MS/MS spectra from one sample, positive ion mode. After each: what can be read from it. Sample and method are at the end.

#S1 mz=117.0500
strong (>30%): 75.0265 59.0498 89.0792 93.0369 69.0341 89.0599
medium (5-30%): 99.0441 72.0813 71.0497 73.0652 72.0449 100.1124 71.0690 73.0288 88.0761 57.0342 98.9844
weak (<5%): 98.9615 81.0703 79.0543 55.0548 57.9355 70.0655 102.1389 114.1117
No confident match or formula. Observed at 263 s.

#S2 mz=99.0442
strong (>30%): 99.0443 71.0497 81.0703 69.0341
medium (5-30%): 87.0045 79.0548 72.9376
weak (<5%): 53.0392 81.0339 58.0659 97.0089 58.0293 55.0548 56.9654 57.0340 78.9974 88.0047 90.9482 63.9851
Tentative composition C5H7O2+. May be an in-source fragment. Observed at 285 s.
Assigned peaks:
53.0392 C4H5+
55.0548 C4H7+
57.0340 C3H5O+
69.0341 C4H5O+
71.0497 C4H7O+
81.0339 C5H5O+
99.0443 C5H7O2+ precursor

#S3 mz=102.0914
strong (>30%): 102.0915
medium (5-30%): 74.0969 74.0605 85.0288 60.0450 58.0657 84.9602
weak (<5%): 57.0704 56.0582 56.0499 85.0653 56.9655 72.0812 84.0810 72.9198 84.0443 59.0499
Tentative composition C5H12NO+. Observed at 285 s.
Assigned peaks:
56.0499 C3H6N+
57.0704 C4H9+
58.0657 C3H8N+
59.0499 C3H7O+
60.0450 C2H6NO+
72.0812 C4H10N+
74.0605 C3H8NO+
74.0969 C4H12N+
84.0810 C5H10N+
85.0653 C5H9O+
102.0915 C5H12NO+ precursor

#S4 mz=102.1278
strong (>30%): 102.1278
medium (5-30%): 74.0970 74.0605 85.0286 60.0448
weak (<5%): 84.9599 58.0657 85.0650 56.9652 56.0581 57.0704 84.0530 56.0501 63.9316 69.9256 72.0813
C6H16N+; most likely C6H15N as [M+H]+. No structure assigned. Observed at 292 s.

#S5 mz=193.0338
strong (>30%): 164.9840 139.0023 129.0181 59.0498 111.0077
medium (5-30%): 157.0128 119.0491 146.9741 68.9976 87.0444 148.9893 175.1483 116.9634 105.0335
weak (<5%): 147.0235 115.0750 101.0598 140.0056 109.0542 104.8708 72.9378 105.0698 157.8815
[M+H]+ of C6H8O7, probably Citric acid, O=C(O)CC(O)(CC(=O)O)C(=O)O. Likely class: Carboxylic acids and derivatives. Observed at 296 s.
Assigned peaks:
59.0498 C3H7O+
68.9976 C3HO2+
87.0444 C4H7O2+
111.0077 C5H3O3+
129.0181 C5H5O4+
157.0128 C6H5O5+
Structure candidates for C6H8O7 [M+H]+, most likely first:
Citric acid, O=C(O)CC(O)(CC(=O)O)C(=O)O 72%
2-(dioxiran-3-ylmethyl)-2-hydroxybutanedioic acid, O=C(O)CC(O)(CC1OO1)C(=O)O 8%
2-[(3R)-3,5,5-trihydroxy-2-oxooxolan-3-yl]acetic acid, O=C(O)CC1(O)CC(O)(O)OC1=O 7%
2-(1-hydroperoxyethenyl)-2-hydroxybutanedioic acid, C=C(OO)C(O)(CC(=O)O)C(=O)O 4%
something else 9%

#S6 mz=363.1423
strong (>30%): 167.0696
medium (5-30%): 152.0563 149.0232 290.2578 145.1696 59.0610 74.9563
Tentative composition C19H23O7+. Observed at 305 s.
Assigned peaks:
149.0232 C8H5O3+
167.0696 C9H11O3+

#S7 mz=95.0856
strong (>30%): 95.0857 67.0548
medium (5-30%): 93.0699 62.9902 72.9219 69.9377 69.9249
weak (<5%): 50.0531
Ion formula C7H11+; adduct and structure open. A better scan would help confirm this. Observed at 318 s.
Assigned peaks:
67.0548 C5H7+
95.0857 C7H11+ precursor
Structure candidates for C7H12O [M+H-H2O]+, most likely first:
2E,4Z-Heptadien-1-ol, CCC=CC=CCO 12%
something else 88%

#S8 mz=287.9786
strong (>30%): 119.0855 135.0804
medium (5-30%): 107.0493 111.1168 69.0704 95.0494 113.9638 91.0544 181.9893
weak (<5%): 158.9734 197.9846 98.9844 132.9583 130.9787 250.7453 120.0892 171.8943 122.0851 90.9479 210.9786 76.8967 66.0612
Ranked ion formulas (unconfirmed): C11H12BrClNO+, score 0.16. Small ions: 69.0704 C5H9+. Observed at 318 s.

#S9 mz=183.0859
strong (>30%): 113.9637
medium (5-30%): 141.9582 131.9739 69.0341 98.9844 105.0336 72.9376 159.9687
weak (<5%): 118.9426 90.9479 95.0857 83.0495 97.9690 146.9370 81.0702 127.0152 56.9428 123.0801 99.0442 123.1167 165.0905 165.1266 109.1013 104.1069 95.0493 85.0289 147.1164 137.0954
Tentative composition C6H15O6+. This ion alone may not settle the call. Much of the strong signal is not assigned to this ion. Observed at 327 s.

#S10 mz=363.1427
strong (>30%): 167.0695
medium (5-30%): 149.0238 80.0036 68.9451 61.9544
Tentative composition C19H23O7+. Observed at 397 s.
Assigned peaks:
149.0238 C8H5O3+
167.0695 C9H11O3+

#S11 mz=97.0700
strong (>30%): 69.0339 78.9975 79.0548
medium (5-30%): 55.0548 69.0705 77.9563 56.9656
Unassigned. Observed at 402 s.

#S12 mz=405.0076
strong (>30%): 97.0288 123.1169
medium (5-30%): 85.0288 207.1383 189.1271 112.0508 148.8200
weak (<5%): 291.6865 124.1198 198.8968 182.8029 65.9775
Tentatively Uridine 5'-diphosphate, O=c1ccn(C2OC(COP(=O)(O)OP(=O)(O)O)C(O)C2O)c(=O)[nH]1 (C9H14N2O12P2, [M+H]+). A better scan would help confirm this. Observed at 412 s.
Assigned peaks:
85.0288 C4H5O2+
97.0288 C5H5O2+
123.1169 C9H15+
Structure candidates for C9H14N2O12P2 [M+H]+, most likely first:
Uridine 5'-diphosphate, O=c1ccn(C2OC(COP(=O)(O)OP(=O)(O)O)C(O)C2O)c(=O)[nH]1 56%
O=c1ccn(C2OC(COP(=O)(O)O)C(OP(=O)(O)O)C2O)c(=O)[nH]1 7%
O=c1cc(P(=O)(O)O)n(C2OC(COP(=O)(O)O)C(O)C2O)c(=O)[nH]1 3%
something else 34%

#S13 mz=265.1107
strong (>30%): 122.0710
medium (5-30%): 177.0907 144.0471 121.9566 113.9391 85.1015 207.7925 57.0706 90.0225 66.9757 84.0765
Tentative composition C12H17N4OS+. Observed at 414 s.
Assigned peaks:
57.0706 C4H9+
85.1015 C6H13+
122.0710 C6H8N3+
144.0471 C6H10NOS+

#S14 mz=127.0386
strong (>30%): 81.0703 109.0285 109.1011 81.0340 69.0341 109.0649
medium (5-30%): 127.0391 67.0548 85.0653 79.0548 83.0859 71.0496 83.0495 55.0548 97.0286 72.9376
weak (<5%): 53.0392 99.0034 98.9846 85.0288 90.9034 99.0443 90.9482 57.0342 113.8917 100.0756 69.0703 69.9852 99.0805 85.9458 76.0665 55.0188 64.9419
Ion formula C6H7O3+; adduct and structure open. Observed at 415 s.

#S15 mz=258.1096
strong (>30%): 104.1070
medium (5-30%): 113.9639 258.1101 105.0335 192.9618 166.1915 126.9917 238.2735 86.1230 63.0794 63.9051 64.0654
Tentative composition C8H21NO6P+. Observed at 423 s.
Assigned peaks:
104.1070 C5H14NO+
105.0335 C7H5O+
258.1101 C8H21NO6P+ precursor

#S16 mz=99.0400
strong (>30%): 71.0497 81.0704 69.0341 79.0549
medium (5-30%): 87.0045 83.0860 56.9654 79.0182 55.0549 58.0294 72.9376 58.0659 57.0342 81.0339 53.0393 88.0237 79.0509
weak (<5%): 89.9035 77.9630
Unknown. Observed at 424 s.

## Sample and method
Organisms in the study include: Bacteria, Fungi
Mass spectrometer: Q Exactive Plus
Sample: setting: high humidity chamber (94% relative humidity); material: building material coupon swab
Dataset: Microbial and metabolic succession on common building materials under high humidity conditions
